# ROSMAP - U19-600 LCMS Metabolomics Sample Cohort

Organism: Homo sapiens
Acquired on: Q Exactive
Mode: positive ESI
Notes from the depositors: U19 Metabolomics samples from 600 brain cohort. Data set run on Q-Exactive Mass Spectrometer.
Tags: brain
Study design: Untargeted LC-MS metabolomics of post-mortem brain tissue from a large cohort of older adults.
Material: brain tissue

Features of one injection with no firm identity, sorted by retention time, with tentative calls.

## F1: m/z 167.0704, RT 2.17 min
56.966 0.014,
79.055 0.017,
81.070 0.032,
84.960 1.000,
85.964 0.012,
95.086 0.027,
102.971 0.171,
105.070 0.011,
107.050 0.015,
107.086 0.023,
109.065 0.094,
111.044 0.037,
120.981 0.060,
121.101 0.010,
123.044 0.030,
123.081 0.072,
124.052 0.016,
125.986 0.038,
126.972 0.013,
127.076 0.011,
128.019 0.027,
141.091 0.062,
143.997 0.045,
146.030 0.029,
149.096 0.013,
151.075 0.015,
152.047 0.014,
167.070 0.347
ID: The ion is C9H11O3+. Possibly formed in the source. Much of the strong signal is not assigned to this ion.

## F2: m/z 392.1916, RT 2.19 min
57.071 0.103 <C4H9+>,
70.066 0.037,
71.086 0.133 <C5H11+>,
84.081 0.013,
85.029 0.019,
86.097 0.022,
91.887 0.020,
97.029 0.015,
107.050 0.047 <C7H7O+>,
108.053 0.013,
129.102 0.015,
135.080 0.034,
145.050 0.014,
149.023 1.000 <C8H5O3+>,
149.060 0.015,
150.027 0.159,
163.075 0.173 <C10H11O2+>,
164.079 0.013,
167.034 0.081 <C8H7O4+>,
167.070 0.342 <C9H11O3+>,
168.038 0.032,
168.074 0.022,
195.102 0.192 <C11H15O3+>,
196.105 0.019,
213.112 0.640 <C11H17O4+>,
214.115 0.062,
279.726 0.015,
306.892 0.013
ID: Tentatively Dihydrosyringin, COc1cc(CCCO)cc(OC)c1OC1OC(CO)C(O)C(O)C1O or a related isomer (C17H26O9, [M+NH4]+). Confidence 0.52.
Chance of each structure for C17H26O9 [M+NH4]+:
  Dihydrosyringin, COc1cc(CCCO)cc(OC)c1OC1OC(CO)C(O)C(O)C1O, p=34%
  something else, p=66%

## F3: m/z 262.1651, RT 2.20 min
81.071 0.188 <C6H9+>,
87.056 0.182,
91.055 0.140 <C7H7+>,
95.086 0.136 <C7H11+>,
97.065 0.092 <C6H9O+>,
103.055 0.100 <C8H7+>,
107.086 0.088 <C8H11+>,
109.065 0.122 <C7H9O+>,
113.059 0.106,
116.071 0.156,
120.081 1.000,
123.081 0.093 <C8H11O+>,
131.049 0.095 <C9H7O+>,
164.920 0.149,
164.930 0.173,
167.107 0.138 <C10H15O2+ loss of C2H9NO3>,
169.086 0.149 <C9H13O3+ loss of C3H11NO2>,
173.107 0.284,
176.071 0.108,
179.107 0.092 <C11H15O2+ loss of CH9NO3>,
181.122 0.126 <C11H17O2+ loss of CH7NO3>,
191.107 0.123 <C12H15O2+ loss of H9NO3>,
209.117 0.307 <C12H17O3+ loss of 2 H2O + NH3>,
216.113 0.929,
217.117 0.186,
227.091 0.092,
227.128 0.151 <C12H19O4+ loss of H2O + NH3>,
245.138 0.230 <C12H21O5+ loss of NH3>
ID: The ion is C12H24NO5+. This scan alone may not settle the call. Confidence 0.92.

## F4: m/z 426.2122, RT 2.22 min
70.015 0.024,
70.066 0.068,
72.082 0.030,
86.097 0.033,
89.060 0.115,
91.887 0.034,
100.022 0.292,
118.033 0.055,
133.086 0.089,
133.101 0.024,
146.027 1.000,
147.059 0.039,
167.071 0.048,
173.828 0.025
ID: Tentative composition C21H32NO8+. This scan alone may not settle the call. Much of the strong signal is not assigned to this ion.

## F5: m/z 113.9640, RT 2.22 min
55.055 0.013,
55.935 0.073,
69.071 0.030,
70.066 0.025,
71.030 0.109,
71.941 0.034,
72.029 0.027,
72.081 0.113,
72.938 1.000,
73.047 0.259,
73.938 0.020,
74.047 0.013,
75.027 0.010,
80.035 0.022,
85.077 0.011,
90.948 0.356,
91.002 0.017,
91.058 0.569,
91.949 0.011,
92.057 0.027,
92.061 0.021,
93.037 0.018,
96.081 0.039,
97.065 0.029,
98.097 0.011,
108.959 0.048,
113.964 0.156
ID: Probably not a sample metabolite as such: iron adduct ion, FeC2H4NO+. Confidence 0.97.

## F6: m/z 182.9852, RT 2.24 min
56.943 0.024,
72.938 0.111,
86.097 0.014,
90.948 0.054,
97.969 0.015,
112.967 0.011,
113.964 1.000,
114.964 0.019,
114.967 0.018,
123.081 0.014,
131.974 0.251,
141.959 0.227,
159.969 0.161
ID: Likely inorganic or metal-containing ion. Confidence 0.80.

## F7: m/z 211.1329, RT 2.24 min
71.050 0.135 <C4H7O+>,
88.076 0.136,
93.070 0.138 <C7H9+>,
95.050 0.256 <C6H7O+>,
95.086 0.105 <C7H11+>,
99.044 1.000 <C5H7O2+>,
105.034 0.078 <C7H5O+>,
107.086 0.132 <C8H11+>,
109.065 0.331 <C7H9O+>,
111.081 0.076 <C7H11O+>,
119.086 0.082 <C9H11+ loss of C3H8O3>,
123.081 0.066 <C8H11O+ loss of C4H8O2>,
133.101 0.132 <C10H13+ loss of C2H6O3>,
135.081 0.427 <C9H11O+ loss of C3H8O2>,
149.060 0.148 <C9H9O2+ loss of C3H10O>,
151.112 0.122 <C10H15O+ loss of C2H4O2>,
153.091 0.105 <C9H13O2+ loss of C3H6O>,
166.086 0.131,
169.122 0.204 <C10H17O2+ loss of C2H2O>,
170.914 0.134,
175.112 0.068 <C12H15O+ loss of 2 H2O>,
187.917 0.485,
188.925 0.206,
193.122 0.077 <C12H17O2+ loss of H2O>,
193.930 0.364,
194.115 0.109,
205.927 0.165,
211.133 0.072 <C12H19O3+ (precursor)>
ID: C12H19O3+; most likely C12H18O3 as [M+H]+. No structure assigned. Confidence 0.80.

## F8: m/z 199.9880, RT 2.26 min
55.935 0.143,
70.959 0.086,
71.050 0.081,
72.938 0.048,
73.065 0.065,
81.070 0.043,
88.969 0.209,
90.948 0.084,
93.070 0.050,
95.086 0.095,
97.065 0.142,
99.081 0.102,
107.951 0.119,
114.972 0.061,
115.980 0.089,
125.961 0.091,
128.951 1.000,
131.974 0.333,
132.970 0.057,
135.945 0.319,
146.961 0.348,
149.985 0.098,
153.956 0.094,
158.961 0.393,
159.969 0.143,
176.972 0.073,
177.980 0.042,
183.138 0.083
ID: Likely inorganic or metal-containing ion. Confidence 0.80.

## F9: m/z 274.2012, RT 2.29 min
83.086 0.029,
93.071 0.063 <C7H9+>,
95.050 0.364 <C6H7O+>,
95.086 0.044 <C7H11+>,
99.045 0.168 <C5H7O2+>,
107.086 0.028,
109.065 0.102 <C7H9O+>,
109.102 0.042 <C8H13+>,
111.081 0.079 <C7H11O+>,
113.964 0.035,
123.081 0.033,
129.092 0.031,
135.081 0.059 <C9H11O+>,
151.112 0.067,
153.091 1.000,
154.094 0.093,
155.107 0.036,
167.107 0.027,
169.122 0.107 <C10H17O2+>,
175.113 0.044 <C12H15O+ loss of C2H13NO3>,
193.123 0.038,
193.930 0.031,
211.133 0.539 <C12H19O3+ loss of C2H9NO>,
211.918 0.029,
212.136 0.072,
229.928 0.041,
241.107 0.036,
274.202 0.068 <C14H28NO4+ (precursor)>
ID: Tentative composition C14H28NO4+. Confidence 0.72.

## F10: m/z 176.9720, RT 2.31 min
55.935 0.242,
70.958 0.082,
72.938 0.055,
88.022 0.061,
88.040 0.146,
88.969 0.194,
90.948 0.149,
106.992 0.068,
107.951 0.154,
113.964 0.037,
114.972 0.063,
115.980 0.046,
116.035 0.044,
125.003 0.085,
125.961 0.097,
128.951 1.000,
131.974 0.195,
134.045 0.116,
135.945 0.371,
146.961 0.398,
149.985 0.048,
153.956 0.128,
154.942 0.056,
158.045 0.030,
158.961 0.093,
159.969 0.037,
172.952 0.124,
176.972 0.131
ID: Likely inorganic or metal-containing ion. Confidence 0.80.

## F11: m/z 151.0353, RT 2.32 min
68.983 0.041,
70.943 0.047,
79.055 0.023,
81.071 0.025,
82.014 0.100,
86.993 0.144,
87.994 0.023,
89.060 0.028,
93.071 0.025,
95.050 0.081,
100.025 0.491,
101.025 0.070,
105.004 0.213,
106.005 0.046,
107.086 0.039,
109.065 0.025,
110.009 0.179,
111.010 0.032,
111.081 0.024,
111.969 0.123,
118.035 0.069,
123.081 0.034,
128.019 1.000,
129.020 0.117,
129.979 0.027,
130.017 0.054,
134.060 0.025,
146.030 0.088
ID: Probably not a sample metabolite as such: magnesium adduct ion, MgC5H7N2O2+. Confidence 0.79.

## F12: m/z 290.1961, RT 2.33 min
69.034 0.058 <C4H5O+>,
71.050 0.057 <C4H7O+>,
85.065 0.082 <C5H9O+>,
95.086 0.083 <C7H11+>,
97.102 0.063 <C7H13+>,
107.086 0.161 <C8H11+>,
109.065 0.056 <C7H9O+>,
111.081 0.048 <C7H11O+>,
123.080 0.046 <C8H11O+>,
125.096 0.377 <C8H13O+>,
133.101 0.068 <C10H13+>,
139.039 0.076 <C7H7O3+>,
143.107 1.000 <C8H15O2+>,
144.110 0.121,
151.112 0.055 <C10H15O+>,
153.091 0.045 <C9H13O2+>,
169.086 0.185,
181.122 0.100 <C11H17O2+>,
188.925 0.042,
192.911 0.047,
193.122 0.093 <C12H17O2+ loss of C2H11NO3>,
209.117 0.062 <C12H17O3+ loss of C2H11NO2>,
209.154 0.074 <C13H21O2+ loss of CH7NO3>,
211.133 0.042 <C12H19O3+ loss of C2H9NO2>,
227.127 0.052 <C12H19O4+ loss of C2H9NO>,
250.881 0.144,
268.890 0.310,
290.196 0.130 <C14H28NO5+ (precursor)>
ID: C14H28NO5+; most likely C14H24O5 as [M+NH4]+. No structure assigned. Confidence 0.76.

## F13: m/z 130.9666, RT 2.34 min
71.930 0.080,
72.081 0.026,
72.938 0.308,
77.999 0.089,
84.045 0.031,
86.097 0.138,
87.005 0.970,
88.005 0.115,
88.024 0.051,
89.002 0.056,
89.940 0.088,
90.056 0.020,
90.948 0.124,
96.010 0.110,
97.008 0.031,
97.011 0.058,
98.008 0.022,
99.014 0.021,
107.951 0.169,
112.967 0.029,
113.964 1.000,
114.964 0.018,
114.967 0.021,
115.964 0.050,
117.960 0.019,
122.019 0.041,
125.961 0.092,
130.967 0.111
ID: Probably not a sample metabolite as such: iron adduct ion, FeC2H5NO2+. Confidence 0.97.

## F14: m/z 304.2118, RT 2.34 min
84.045 0.237,
88.040 0.335,
97.065 0.096 <C6H9O+>,
99.044 0.210 <C5H7O2+>,
101.060 0.350 <C5H9O2+>,
102.055 0.220,
125.096 0.174 <C8H13O+>,
129.102 0.100,
130.050 0.631,
143.107 0.347 <C8H15O2+>,
148.060 1.000,
149.096 0.360 <C10H13O+>,
158.045 0.136 <C6H8NO4+>,
167.107 0.109 <C10H15O2+>,
173.128 0.124,
180.888 0.124,
197.891 0.295,
205.122 0.101 <C13H17O2+ loss of C2H13NO3>,
207.138 0.858 <C13H19O2+ loss of C2H11NO3>,
208.883 0.334,
215.901 0.102,
225.149 0.334 <C13H21O3+ loss of C2H9NO2>,
226.894 0.195,
235.870 0.153,
243.160 0.141 <C13H23O4+ loss of C2H7NO>,
253.880 0.563,
264.873 0.122,
281.876 0.122
ID: Tentative composition C15H30NO5+. This scan alone may not settle the call. Confidence 0.80.

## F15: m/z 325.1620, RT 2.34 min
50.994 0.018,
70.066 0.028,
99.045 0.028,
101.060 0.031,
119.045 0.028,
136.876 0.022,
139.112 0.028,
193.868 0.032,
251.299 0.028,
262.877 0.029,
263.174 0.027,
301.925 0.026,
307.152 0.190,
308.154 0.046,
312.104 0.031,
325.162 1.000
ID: Precursor loses H2O to 307.152. Small ions: 139.112 C9H15O+, 101.060 C5H9O2+, 99.045 C5H7O2+.

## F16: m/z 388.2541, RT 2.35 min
67.055 0.103 <C5H7+>,
85.065 0.236 <C5H9O+>,
89.060 0.613 <C4H9O2+ from *CCOCCO>,
95.086 1.000 <C7H11+>,
96.089 0.252,
107.086 0.123 <C8H11+>,
113.060 0.214 <C6H9O2+>,
119.086 0.161 <C9H11+>,
120.089 0.091,
121.101 0.102 <C9H13+>,
123.081 0.402 <C8H11O+>,
124.084 0.095,
125.096 0.123 <C8H13O+>,
133.086 0.325 <C6H13O3+ from *CCOCCOCCO>,
135.117 0.259 <C10H15+>,
136.120 0.110,
147.117 0.141 <C11H15+>,
149.096 0.660 <C10H13O+>,
150.100 0.193,
161.132 0.207 <C12H17+>,
162.136 0.096,
163.112 0.094 <C11H15O+>,
165.127 0.156 <C11H17O+>,
189.127 0.274 <C13H17O+>,
190.131 0.137,
207.138 0.487 <C13H19O2+>,
208.141 0.295,
209.154 0.203 <C13H21O2+>
ID: [M+NH4]+ of C16H34O9, probably Octaethylene glycol, OCCOCCOCCOCCOCCOCCOCCOCCO. Likely class: Organooxygen compounds. This scan alone may not settle the call. Confidence 0.74.
Chance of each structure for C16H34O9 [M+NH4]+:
  Octaethylene glycol, OCCOCCOCCOCCOCCOCCOCCOCCO, p=74%
  something else, p=26%

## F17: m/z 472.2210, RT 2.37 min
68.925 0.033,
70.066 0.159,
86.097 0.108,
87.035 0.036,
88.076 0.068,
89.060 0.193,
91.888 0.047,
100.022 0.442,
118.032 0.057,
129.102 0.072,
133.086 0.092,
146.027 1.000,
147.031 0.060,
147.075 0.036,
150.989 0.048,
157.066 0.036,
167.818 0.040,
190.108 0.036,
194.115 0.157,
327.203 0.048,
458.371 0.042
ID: Small ions: 133.086 C6H13O3+, 129.102 C6H13N2O+, 89.060 C4H9O2+, 88.076 C4H10NO+, 86.097 C5H12N+. Possible markers: 89.060 (polyethylene glycol unit). Formula candidates: C19H38NO10S+ (score 0.23, explains 63%).

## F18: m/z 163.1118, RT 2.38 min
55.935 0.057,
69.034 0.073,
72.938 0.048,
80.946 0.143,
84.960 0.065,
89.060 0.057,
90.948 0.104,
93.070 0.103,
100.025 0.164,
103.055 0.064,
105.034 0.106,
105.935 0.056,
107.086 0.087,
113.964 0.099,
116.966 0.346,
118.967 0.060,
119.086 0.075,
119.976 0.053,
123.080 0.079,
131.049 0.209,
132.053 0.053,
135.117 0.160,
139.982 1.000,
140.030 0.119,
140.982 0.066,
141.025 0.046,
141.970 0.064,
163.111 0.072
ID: The ion is C11H15O+. Much of the strong signal is not assigned to this ion.

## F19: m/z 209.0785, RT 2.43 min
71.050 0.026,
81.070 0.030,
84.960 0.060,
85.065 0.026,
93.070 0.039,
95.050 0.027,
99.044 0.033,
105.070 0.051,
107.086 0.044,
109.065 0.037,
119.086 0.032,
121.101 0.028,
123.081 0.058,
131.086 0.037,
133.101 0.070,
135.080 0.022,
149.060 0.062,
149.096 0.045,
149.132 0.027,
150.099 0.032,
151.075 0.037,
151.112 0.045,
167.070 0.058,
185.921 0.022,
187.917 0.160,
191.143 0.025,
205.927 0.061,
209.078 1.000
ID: Small ions: 123.081 C8H11O+, 109.065 C7H9O+, 107.086 C8H11+, 99.044 C5H7O2+, 95.050 C6H7O+, 93.070 C7H9+, 85.065 C5H9O+, 81.070 C6H9+, 71.050 C4H7O+.
